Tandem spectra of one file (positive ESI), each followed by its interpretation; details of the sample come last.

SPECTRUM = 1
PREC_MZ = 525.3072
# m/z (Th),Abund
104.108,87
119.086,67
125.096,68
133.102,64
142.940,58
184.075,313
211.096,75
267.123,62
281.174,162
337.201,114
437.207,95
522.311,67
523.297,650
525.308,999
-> By mass alone: 133.102 C10H13+, 119.086 C9H11+, 104.108 C5H14NO+. No confident formula. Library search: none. tR 7.2 min.

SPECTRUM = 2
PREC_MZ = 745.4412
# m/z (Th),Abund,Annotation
125.097,336,
153.090,210,
171.103,579,C9H15O3+
189.114,592,C9H17O4+
227.130,999,C12H19O4+
369.230,172,C20H33O6+
397.227,525,
415.236,522,C21H35O8+
539.328,341,
540.331,178,
557.337,455,C29H49O10+
691.411,208,C38H59O11+ (loss of 3 H2O)
727.426,201,C38H63O13+ (loss of H2O)
743.438,348,
-> Best ion formula, uncertain: C38H65O14+. tR 7.2 min.

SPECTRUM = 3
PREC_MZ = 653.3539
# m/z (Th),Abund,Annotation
171.104,42,
189.112,19,C9H17O4+
211.095,74,C9H16NaO4+
227.130,40,C12H19O4+
239.128,78,
437.217,101,
438.223,32,
443.267,19,C23H39O8+
465.248,236,
466.250,65,
650.365,41,
650.416,32,
651.377,118,
653.354,999,C32H54NaO12+ (precursor)
-> Best ion formula, uncertain: C32H54NaO12+. tR 7.3 min.

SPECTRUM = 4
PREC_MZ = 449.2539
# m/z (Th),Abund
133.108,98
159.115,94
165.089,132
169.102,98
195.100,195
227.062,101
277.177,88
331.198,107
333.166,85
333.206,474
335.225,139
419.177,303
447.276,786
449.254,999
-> Best ion formula, uncertain: C25H37O7+. A better scan would help confirm this. tR 7.3 min.

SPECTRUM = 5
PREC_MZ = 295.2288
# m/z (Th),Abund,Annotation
81.034,534,C5H5O+
81.071,292,C6H9+
91.054,251,C7H7+
93.071,297,C7H9+
95.050,542,C6H7O+
105.071,328,C8H9+
107.086,303,C8H11+
119.086,214,C9H11+
133.102,322,C10H13+
147.118,265,C11H15+
151.113,999,C10H15O+
165.128,419,C11H17O+
179.144,233,C12H19O+
277.220,344,
-> A weak lead: FA 18:3;O, C18H30O3, [M+H]+. tR 7.3 min.

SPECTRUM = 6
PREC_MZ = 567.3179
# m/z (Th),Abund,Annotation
125.097,36,
157.087,24,C8H13O3+
197.080,40,
211.094,42,C9H16NaO4+
213.113,28,C11H17O4+
227.129,44,C12H19O4+
371.250,33,
379.212,105,
380.216,29,
393.229,142,C22H33O6+
423.202,107,C20H32NaO8+
564.361,95,
565.375,374,
567.317,999,C28H48NaO10+ (precursor)
-> Best ion formula, uncertain: C28H48NaO10+. tR 7.4 min.

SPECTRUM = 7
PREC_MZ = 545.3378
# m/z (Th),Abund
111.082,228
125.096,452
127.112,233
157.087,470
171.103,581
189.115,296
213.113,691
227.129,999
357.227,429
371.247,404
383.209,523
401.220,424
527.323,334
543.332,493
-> By mass alone: 111.082 C7H11O+. Candidate ion formulas, none certain: C27H50N2O7P+, score 0.11. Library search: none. tR 7.4 min.

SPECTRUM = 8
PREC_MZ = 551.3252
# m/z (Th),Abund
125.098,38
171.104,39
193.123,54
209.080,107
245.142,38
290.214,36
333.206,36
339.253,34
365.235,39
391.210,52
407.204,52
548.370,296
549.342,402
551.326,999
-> No confident formula. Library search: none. tR 7.4 min.

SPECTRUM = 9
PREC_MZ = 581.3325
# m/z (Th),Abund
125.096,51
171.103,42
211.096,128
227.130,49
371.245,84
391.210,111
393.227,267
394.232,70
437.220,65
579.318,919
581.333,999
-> Composition C29H50NaO10+; not identified further. tR 7.5 min.

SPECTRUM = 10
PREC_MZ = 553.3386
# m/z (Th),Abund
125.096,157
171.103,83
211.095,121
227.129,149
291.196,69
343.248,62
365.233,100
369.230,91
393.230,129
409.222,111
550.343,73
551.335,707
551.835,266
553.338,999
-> Best ion formula, uncertain: C28H50NaO9+. tR 7.6 min.

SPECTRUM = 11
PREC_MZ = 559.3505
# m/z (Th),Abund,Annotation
97.102,148,C7H13+
125.097,472,
127.113,118,C8H15O+
153.092,130,C9H13O2+
171.103,560,C9H15O3+
189.114,320,C9H17O4+
227.130,999,C12H19O4+
228.134,167,
369.229,102,C20H33O6+
371.246,662,C20H35O6+
372.248,201,
397.225,352,C21H33O7+
415.234,220,C21H35O8+
541.341,199,C29H49O9+ (loss of H2O)
-> Best ion formula, uncertain: C29H51O10+. tR 7.6 min.

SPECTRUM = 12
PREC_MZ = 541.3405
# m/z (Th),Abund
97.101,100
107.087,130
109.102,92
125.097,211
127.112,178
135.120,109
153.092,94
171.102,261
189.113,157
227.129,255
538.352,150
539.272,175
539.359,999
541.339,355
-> Best ion formula, uncertain: C29H49O9+. This ion alone may not settle the call. tR 7.6 min.

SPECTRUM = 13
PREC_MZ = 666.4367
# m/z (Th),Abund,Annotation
184.074,999,C5H15NO4P+
185.078,61,
663.415,95,
663.451,89,
664.378,44,
664.415,53,
664.453,43,
666.432,137,C33H65NO10P+ (precursor)
-> A weak lead: PC 25:1;O2, C33H64NO10P, [M+H]+. tR 7.6 min.

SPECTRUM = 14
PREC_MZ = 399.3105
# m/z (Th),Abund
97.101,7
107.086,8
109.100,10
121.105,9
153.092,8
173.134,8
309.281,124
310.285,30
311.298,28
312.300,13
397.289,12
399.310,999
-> Candidate ion formulas, none certain: C23H43O5+, score 0.69. The first would be C23H42O5 as [M+H]+. Assuming C23H43O5+: assigned ions: 311.298 C20H39O2+, 309.281 C20H37O2+, 173.134 C13H17+, 153.092 C9H13O2+, 109.100 C8H13+, 107.086 C8H11+, 97.101 C7H13+. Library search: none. tR 7.9 min.

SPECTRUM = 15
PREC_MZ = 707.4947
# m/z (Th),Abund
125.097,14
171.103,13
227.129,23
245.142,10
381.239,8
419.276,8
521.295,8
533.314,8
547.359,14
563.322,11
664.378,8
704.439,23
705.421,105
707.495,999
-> No confident formula. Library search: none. tR 7.9 min.

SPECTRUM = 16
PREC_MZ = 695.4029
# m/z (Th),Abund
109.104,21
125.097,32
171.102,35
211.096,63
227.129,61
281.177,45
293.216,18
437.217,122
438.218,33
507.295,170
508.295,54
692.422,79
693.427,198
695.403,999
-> No confident formula. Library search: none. tR 8.0 min.

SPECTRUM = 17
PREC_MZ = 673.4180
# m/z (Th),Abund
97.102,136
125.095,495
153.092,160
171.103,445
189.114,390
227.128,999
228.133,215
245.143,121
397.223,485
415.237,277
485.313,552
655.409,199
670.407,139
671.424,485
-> Neutral losses: H2O to 655.409. By mass alone: 97.102 C7H13+. Candidate ion formulas, none certain: C36H57N4O8+, score 0.09. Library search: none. tR 8.0 min.

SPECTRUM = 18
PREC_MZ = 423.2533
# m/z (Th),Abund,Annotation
134.985,167,C3H4O4P+
152.996,286,C3H6O5P+
162.980,340,C4H4O5P+
180.991,999,C4H6O6P+
181.995,71,
199.003,77,
237.055,59,C8H14O6P+
-> Tentatively dibutyl 2-dibutoxyphosphorylbutanedioate, CCCCOC(=O)CC(C(=O)OCCCC)P(=O)(OCCCC)OCCCC (C20H39O7P, [M+H]+). A better scan would help confirm this. tR 8.0 min.
Possible structures for C20H39O7P [M+H]+ (probability): dibutyl 2-dibutoxyphosphorylbutanedioate, CCCCOC(=O)CC(C(=O)OCCCC)P(=O)(OCCCC)OCCCC: 0.55; not listed: 0.45

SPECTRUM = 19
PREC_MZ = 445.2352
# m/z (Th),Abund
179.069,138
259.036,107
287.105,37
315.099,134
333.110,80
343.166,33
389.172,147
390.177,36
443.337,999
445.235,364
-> Best ion formula, uncertain: C20H39NaO7P+. tR 8.1 min.

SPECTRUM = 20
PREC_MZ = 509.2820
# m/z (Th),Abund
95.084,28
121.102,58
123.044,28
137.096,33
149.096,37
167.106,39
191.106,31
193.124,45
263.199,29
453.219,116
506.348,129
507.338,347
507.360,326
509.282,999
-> Best ion formula, uncertain: C29H43NaO4P+. This ion alone may not settle the call. tR 8.3 min.

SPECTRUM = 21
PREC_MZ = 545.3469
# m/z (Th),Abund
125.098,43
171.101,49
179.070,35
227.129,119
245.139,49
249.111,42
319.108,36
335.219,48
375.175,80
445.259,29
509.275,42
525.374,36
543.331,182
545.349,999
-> No confident formula. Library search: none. tR 8.3 min.

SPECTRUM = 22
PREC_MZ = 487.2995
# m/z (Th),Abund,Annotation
95.085,126,C7H11+
145.101,73,C11H13+
151.112,79,C10H15O+
211.093,63,
263.047,434,C13H12O4P+
264.053,123,
319.111,916,C17H20O4P+
320.118,223,
375.174,999,C21H28O4P+
376.177,160,
431.234,160,C25H36O4P+ (loss of C4H8)
485.110,151,
485.291,94,
485.325,119,
-> Tentatively CC(C)(C)c1cc2c(c(C(C)(C)C)c1)OP(=O)(O)Oc1c(cc(C(C)(C)C)cc1C(C)(C)C)C2 (C29H43O4P, [M+H]+). tR 8.4 min.
Possible structures for C29H43O4P [M+H]+ (probability): CC(C)(C)c1cc2c(c(C(C)(C)C)c1)OP(=O)(O)Oc1c(cc(C(C)(C)C)cc1C(C)(C)C)C2: 0.56; not listed: 0.44

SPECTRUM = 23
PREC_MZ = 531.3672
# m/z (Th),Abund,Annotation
81.070,36,C6H9+
149.100,44,
209.119,39,C12H17O3+
233.116,632,C12H18NaO3+
234.119,77,
235.130,42,C12H20NaO3+
247.135,43,C15H19O3+
261.144,39,
319.225,54,C18H32NaO3+
321.242,186,
361.207,36,
493.327,49,
529.354,399,
531.369,999,C30H52NaO6+ (precursor)
-> C30H52NaO6+; most likely C30H52O6 as [M+Na]+. No structure assigned. tR 8.4 min.

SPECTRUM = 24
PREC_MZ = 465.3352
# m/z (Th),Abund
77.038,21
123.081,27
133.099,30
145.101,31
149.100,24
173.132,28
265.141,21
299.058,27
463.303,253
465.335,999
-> Composition C29H46NaO3+; not identified further. This ion alone may not settle the call. tR 8.4 min.

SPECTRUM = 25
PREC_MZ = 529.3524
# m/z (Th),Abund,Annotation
109.101,83,C8H13+
133.102,68,C10H13+
137.098,60,C9H13O+
199.132,111,
203.180,65,C15H23+
233.116,396,
234.117,84,
235.131,73,C12H20NaO3+
283.266,310,C18H35O2+
319.227,660,
320.229,97,
323.258,59,
527.339,183,
529.348,999,C30H50NaO6+ (precursor)
-> Best ion formula, uncertain: C30H50NaO6+. A better scan would help confirm this. tR 8.6 min.

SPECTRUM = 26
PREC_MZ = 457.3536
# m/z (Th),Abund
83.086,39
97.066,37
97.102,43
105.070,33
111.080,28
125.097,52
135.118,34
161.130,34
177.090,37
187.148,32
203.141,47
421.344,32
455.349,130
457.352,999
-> By mass alone: 135.118 C10H15+, 105.070 C8H9+, 97.102 C7H13+, 83.086 C6H11+. No confident formula. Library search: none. tR 8.6 min.

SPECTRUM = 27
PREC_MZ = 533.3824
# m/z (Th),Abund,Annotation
119.087,75,C9H11+
133.101,80,C10H13+
137.096,61,C9H13O+
153.127,62,
233.116,999,
234.121,147,
235.130,100,C12H20NaO3+
319.225,69,C18H32NaO3+
320.228,143,
321.238,158,C18H34NaO3+
323.256,196,C18H36NaO3+
530.355,308,
531.363,835,
533.381,738,C30H54NaO6+ (precursor)
-> Best ion formula, uncertain: C30H54NaO6+. tR 8.7 min.

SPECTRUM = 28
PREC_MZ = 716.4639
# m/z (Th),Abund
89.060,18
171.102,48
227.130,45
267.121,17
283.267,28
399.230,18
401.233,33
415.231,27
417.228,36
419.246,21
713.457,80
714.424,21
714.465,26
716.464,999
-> Best ion formula, uncertain: C34H70NO12S+. A better scan would help confirm this. tR 8.8 min.

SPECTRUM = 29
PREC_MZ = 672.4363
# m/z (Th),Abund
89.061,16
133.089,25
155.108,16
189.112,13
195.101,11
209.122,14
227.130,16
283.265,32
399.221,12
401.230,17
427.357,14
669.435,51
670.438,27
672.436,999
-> By mass alone: 89.061 C4H9O2+. No confident formula. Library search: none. tR 8.9 min.

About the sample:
Sample origin: Homo sapiens
MS platform: maXis
Preparation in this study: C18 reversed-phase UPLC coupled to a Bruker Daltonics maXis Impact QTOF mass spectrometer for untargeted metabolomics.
Study design: Untargeted metabolomics of human fecal and plasma samples, a subset of two larger datasets, matched between the two sample types.
Method: C18 RP-UPLC, Bruker maXis Impact
Data set: ONR Fecal match - ONR Plasma match
Keywords: human feces, human plasma
